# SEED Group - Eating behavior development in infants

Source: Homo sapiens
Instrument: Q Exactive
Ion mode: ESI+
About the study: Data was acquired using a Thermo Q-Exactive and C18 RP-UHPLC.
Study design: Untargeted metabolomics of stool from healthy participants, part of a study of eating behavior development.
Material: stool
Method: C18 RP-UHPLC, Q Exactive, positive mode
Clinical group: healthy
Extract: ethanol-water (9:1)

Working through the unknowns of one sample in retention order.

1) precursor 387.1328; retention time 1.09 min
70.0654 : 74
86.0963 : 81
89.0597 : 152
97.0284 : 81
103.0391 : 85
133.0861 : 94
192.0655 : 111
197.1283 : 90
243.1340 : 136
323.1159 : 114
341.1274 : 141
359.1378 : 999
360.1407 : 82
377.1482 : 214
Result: Neutral losses: CO to 359.1378, CH2O2 to 341.1274, CH2O2 + H2O to 323.1159. By mass alone: 103.0391 C4H7O3+, 97.0284 C5H5O2+, 89.0597 C4H9O2+, 86.0963 C5H12N+, 70.0654 C4H8N+. Formula candidates: C23H19N2O4+, score 0.50; C15H23N4O6S+, score 0.12.

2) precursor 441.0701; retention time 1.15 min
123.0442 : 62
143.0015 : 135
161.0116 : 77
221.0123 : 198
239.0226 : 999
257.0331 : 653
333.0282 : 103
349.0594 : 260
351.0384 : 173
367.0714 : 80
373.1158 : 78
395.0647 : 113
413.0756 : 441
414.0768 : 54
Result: Neutral losses: CO to 413.0756, CH2O2 to 395.0647. By mass alone: 123.0442 C7H7O2+.

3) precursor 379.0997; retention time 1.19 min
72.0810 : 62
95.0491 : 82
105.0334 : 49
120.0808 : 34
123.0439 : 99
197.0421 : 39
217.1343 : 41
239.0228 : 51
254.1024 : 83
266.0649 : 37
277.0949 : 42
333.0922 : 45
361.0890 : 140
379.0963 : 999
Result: Neutral losses: H2O to 361.0890. By mass alone: 123.0439 C7H7O2+, 120.0808 C8H10N+, 95.0491 C6H7O+, 72.0810 C4H10N+.

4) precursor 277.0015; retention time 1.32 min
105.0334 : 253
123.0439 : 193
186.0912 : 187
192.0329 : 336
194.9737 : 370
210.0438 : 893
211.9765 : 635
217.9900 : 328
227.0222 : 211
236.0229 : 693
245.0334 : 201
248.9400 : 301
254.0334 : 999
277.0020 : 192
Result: Not annotated.

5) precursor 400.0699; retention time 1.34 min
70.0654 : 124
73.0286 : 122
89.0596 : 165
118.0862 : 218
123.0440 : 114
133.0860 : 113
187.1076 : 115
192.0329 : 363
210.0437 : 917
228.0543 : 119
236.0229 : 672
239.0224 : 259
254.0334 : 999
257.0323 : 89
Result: By mass alone: 123.0440 C7H7O2+, 118.0862 C5H12NO2+, 89.0596 C4H9O2+, 73.0286 C3H5O2+, 70.0654 C4H8N+. Formula candidates: C16H18NO9S+, score 0.36.

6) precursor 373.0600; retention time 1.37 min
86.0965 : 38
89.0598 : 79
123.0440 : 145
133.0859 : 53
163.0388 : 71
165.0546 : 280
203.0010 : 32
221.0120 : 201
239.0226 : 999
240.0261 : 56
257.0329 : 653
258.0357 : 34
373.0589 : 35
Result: Formula candidates: C16H13N4O5S+, score 0.54. Top candidate: [M+H]+ of C16H12N4O5S. If C16H13N4O5S+: peaks explained: 257.0329 C8H9N4O4S+, 239.0226 C8H7N4O3S+.

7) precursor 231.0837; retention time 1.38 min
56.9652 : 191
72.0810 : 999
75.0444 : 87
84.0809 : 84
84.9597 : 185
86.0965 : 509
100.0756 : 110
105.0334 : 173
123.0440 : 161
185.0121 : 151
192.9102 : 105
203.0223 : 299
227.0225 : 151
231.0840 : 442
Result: By mass alone: 100.0756 C5H10NO+, 84.0809 C5H10N+, 75.0444 C3H7O2+, 72.0810 C4H10N+.

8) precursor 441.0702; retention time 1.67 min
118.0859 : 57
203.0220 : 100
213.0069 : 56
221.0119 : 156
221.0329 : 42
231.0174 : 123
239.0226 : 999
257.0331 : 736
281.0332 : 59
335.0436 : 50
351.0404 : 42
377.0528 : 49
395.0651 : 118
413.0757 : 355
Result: Neutral losses: CO to 413.0757, CH2O2 to 395.0651. By mass alone: 118.0859 C5H12NO2+. Formula candidates: C16H17N4O9S+, score 0.28.

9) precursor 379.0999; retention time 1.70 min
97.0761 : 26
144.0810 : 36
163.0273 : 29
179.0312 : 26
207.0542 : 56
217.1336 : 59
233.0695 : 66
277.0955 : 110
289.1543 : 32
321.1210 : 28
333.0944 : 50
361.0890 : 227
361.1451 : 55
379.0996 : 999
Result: Neutral losses: H2O to 361.0890, CH2O2 to 333.0944. By mass alone: 144.0810 C10H10N+, 97.0761 C5H9N2+.

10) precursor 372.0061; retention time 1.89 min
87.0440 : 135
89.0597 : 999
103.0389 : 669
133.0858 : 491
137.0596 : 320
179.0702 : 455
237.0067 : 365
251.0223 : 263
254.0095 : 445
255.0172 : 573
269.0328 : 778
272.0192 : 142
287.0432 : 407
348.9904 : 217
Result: By mass alone: 103.0389 C4H7O3+, 89.0597 C4H9O2+, 87.0440 C4H7O2+. Formula candidates: C10H14NO10S2+, score 0.14.

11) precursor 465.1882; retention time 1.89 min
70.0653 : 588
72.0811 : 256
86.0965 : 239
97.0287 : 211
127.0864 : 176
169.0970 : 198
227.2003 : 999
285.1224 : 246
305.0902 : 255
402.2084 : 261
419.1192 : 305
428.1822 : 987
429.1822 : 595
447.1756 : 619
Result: By mass alone: 97.0287 C5H5O2+, 86.0965 C5H12N+, 72.0811 C4H10N+, 70.0653 C4H8N+.

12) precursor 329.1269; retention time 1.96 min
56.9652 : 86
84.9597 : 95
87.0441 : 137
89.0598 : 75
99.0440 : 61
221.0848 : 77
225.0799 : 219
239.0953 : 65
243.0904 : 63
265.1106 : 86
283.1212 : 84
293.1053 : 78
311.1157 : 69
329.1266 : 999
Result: Neutral losses: H2O to 311.1157, 2 H2O to 293.1053, CH2O2 to 283.1212, CH2O2 + H2O to 265.1106. By mass alone: 99.0440 C5H7O2+, 89.0598 C4H9O2+, 87.0441 C4H7O2+.

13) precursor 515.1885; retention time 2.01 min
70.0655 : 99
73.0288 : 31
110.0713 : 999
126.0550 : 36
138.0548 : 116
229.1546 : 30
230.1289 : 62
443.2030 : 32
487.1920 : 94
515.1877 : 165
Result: By mass alone: 110.0713 C5H8N3+, 70.0655 C4H8N+.

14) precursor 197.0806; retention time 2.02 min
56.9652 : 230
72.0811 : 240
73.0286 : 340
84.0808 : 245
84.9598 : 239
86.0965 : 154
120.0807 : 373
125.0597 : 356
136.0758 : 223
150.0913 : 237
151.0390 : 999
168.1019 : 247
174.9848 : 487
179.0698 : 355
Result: Neutral losses: H2O to 179.0698, C2H6O to 151.0390. By mass alone: 136.0758 C8H10NO+, 125.0597 C7H9O2+, 120.0807 C8H10N+, 73.0286 C3H5O2+.

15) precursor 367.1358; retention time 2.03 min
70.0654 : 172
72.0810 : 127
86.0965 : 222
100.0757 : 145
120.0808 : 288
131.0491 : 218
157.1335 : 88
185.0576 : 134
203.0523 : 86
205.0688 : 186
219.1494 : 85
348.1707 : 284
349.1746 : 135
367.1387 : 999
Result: By mass alone: 120.0808 C8H10N+, 100.0757 C5H10NO+, 86.0965 C5H12N+, 72.0810 C4H10N+, 70.0654 C4H8N+.

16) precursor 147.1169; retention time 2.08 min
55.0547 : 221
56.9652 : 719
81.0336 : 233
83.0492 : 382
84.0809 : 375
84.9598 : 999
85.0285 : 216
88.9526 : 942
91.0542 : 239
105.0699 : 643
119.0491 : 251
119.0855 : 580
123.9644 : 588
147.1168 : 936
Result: Neutral losses: C2H4 to 119.0855, C3H6 to 105.0699, C4H8 to 91.0542. By mass alone: 119.0855 C9H11+, 105.0699 C8H9+, 91.0542 C7H7+, 55.0547 C4H7+.

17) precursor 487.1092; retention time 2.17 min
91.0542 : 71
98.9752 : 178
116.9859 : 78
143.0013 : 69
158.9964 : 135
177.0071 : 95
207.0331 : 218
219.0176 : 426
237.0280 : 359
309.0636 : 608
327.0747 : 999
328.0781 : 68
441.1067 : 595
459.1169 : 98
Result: Reads as metal adduct ion. Estimated probability 0.55.

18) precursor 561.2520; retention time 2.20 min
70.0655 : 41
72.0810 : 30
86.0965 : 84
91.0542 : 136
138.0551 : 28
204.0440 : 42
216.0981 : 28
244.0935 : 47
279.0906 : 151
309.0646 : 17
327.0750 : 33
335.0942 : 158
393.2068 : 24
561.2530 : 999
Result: By mass alone: 138.0551 C7H8NO2+, 91.0542 C7H7+, 86.0965 C5H12N+, 72.0810 C4H10N+, 70.0655 C4H8N+.

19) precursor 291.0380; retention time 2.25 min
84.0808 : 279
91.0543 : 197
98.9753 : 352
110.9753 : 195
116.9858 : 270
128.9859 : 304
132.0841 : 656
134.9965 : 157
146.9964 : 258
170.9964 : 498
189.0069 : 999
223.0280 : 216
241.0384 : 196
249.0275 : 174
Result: Neutral losses: C2H2O to 249.0275, C6H10O5 to 128.9859, C6H12O6 to 110.9753. By mass alone: 84.0808 C5H10N+.

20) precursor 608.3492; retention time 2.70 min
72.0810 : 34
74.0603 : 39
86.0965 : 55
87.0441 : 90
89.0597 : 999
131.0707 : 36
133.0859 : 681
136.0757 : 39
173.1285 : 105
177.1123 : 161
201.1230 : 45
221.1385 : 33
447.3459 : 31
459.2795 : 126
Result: Assigned ions: 459.2795 C20H43O11+, 177.1123 C8H17O4+, 89.0597 C4H9O2+. Ion C25H54NO15+, likely [M+NH4]+ of C25H50O15; structure open. Class: Organooxygen compounds. Estimated probability 0.90.
Possible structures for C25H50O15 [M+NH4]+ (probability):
  OCCOCCOCCOCCOCCOCCOCCOCCOCCOCCOC1OCC(O)C(O)C1O (in silico) 13%
  OCCOCCOCCOCCOCCOCCOCCOCCOCCOCCOC1OC(CO)C(O)C1O (in silico) 6%
  O=C(O)OCCOCCOCCOCCOCCOCCOCCOCCOCCOCCOCCOCCO 4%
  something else 77%

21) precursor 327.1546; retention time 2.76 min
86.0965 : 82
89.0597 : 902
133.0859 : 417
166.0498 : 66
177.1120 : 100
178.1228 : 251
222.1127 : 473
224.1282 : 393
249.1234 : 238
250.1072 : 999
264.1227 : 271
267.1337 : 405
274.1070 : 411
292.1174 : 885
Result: Neutral losses: H2O + NH3 to 292.1174, C2H4O2 to 267.1337. Tentative composition C15H23N2O6+. A better scan would help confirm this. Estimated probability 0.80.

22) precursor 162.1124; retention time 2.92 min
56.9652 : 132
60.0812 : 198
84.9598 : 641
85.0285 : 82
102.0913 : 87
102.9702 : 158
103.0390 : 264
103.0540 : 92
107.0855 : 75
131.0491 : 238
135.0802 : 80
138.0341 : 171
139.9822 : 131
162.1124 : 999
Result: Neutral losses: C3H9N to 103.0390, C2H4O2 to 102.0913. Fragments: 103.0390 C4H7O3+, 60.0812 C3H10N+. Tentative composition C7H16NO3+.

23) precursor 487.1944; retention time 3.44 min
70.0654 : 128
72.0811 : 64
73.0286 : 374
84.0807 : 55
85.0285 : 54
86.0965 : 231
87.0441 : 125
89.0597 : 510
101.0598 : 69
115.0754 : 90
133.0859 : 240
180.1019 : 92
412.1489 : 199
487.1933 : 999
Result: By mass alone: 89.0597 C4H9O2+, 87.0441 C4H7O2+, 86.0965 C5H12N+, 73.0286 C3H5O2+, 70.0654 C4H8N+.

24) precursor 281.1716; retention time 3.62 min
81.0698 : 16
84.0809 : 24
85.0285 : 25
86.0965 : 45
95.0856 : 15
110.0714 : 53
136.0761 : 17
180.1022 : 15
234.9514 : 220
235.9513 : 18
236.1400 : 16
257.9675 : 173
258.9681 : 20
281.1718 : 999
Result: By mass alone: 110.0714 C5H8N3+, 86.0965 C5H12N+, 85.0285 C4H5O2+, 84.0809 C5H10N+, 81.0698 C6H9+.

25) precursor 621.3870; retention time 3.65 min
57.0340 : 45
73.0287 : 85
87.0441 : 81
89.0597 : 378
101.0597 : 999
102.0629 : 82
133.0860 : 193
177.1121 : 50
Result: Ion C27H58NO14+, likely [M+NH4]+ of C27H54O14; structure open. The selected precursor is its M+1 isotope peak. Estimated probability 0.88.

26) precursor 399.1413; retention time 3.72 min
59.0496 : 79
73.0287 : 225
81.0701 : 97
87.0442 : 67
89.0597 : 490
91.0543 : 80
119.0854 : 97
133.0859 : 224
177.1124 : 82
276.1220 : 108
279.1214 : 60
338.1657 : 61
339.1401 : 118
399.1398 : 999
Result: Assigned ions: 177.1124 C8H17O4+, 119.0854 C9H11+, 91.0543 C7H7+, 89.0597 C4H9O2+, 81.0701 C6H9+, 73.0287 C3H5O2+. Tentative composition C20H24NaO7+. Estimated probability 0.86.

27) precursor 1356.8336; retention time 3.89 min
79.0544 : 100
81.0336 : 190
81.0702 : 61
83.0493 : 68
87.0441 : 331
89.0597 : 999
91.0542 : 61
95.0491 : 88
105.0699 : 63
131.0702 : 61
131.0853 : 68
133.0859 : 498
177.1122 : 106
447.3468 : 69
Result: Assigned ions: 177.1122 C8H17O4+, 95.0491 C6H7O+, 89.0597 C4H9O2+, 87.0441 C4H7O2+, 81.0336 C5H5O+, 79.0544 C6H7+. Tentative composition C60H126NO31+. Estimated probability 0.61.
Possible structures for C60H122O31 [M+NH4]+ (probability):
  OCCOCCOCCOCCOCCOCCOCCOCCOCCOCCOCCOCCOCCOCCOCCOCCOCCOCCOCCOCCOCCOCCOCCOCCOCCOCCOCCOCCOCCOCCO 44%
  something else 56%

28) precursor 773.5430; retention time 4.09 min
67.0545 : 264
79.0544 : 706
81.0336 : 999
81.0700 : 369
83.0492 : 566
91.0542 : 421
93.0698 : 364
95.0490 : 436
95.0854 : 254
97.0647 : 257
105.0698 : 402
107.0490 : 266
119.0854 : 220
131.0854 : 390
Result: By mass alone: 95.0490 C6H7O+, 91.0542 C7H7+, 83.0492 C5H7O+, 81.0336 C5H5O+, 79.0544 C6H7+.

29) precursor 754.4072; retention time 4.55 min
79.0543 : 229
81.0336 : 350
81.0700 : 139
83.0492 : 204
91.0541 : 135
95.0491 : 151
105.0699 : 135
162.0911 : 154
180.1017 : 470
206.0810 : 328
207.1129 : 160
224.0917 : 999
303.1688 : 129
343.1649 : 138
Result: By mass alone: 95.0491 C6H7O+, 83.0492 C5H7O+, 81.0700 C6H9+, 81.0336 C5H5O+, 79.0543 C6H7+.
